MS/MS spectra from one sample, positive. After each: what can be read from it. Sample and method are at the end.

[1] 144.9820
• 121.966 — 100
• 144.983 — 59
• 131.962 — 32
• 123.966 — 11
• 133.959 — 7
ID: Reads as inorganic or metal-containing ion. RT 409 s.

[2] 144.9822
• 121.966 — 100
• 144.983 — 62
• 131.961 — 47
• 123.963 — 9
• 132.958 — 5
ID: Reads as inorganic or metal-containing ion. RT 409 s.

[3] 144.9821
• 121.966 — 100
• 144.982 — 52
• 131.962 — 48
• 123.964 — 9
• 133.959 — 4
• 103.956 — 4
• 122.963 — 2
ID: Reads as inorganic or metal-containing ion. RT 410 s.

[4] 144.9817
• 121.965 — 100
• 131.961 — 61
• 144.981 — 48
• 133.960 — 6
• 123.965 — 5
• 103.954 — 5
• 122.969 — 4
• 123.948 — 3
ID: Reads as inorganic or metal-containing ion. RT 411 s.

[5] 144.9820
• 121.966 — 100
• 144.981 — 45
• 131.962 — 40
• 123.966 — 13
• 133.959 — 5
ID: Reads as inorganic or metal-containing ion. RT 412 s.

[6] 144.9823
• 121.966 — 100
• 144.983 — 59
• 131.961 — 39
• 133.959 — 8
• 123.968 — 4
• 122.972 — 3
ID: Reads as inorganic or metal-containing ion. RT 412 s.

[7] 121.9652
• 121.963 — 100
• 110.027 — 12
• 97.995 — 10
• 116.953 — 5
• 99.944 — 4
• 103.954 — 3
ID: Reads as inorganic or metal-containing ion. A better scan would help confirm this. RT 413 s.

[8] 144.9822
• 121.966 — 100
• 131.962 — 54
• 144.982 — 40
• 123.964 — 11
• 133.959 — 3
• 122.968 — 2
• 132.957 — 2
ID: Reads as inorganic or metal-containing ion. RT 413 s.

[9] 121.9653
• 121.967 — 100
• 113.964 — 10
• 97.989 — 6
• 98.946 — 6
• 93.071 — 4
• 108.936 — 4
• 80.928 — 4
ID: Reads as inorganic or metal-containing ion. RT 414 s.

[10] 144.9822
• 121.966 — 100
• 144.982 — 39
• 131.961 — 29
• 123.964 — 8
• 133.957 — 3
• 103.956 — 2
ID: Reads as inorganic or metal-containing ion. RT 414 s.

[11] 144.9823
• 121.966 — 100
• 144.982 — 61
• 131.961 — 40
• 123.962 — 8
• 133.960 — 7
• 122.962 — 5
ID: Reads as inorganic or metal-containing ion. RT 415 s.

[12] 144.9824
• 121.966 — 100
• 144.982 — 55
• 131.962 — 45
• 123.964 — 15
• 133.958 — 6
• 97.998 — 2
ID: Reads as inorganic or metal-containing ion. RT 415 s.

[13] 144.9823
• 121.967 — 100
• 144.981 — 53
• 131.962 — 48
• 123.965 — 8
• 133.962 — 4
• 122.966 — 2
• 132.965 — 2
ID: Reads as inorganic or metal-containing ion. RT 416 s.

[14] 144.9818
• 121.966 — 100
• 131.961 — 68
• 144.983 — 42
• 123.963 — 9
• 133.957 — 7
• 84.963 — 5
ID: Reads as inorganic or metal-containing ion. RT 417 s.

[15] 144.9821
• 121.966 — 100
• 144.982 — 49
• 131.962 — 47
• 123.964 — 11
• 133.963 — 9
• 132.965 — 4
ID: Reads as inorganic or metal-containing ion. RT 417 s.

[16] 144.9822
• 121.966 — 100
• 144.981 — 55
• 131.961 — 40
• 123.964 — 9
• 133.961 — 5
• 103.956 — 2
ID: Reads as inorganic or metal-containing ion. RT 419 s.

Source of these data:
Source: Citrus sinensis
MS platform: maXis 4G
Sample: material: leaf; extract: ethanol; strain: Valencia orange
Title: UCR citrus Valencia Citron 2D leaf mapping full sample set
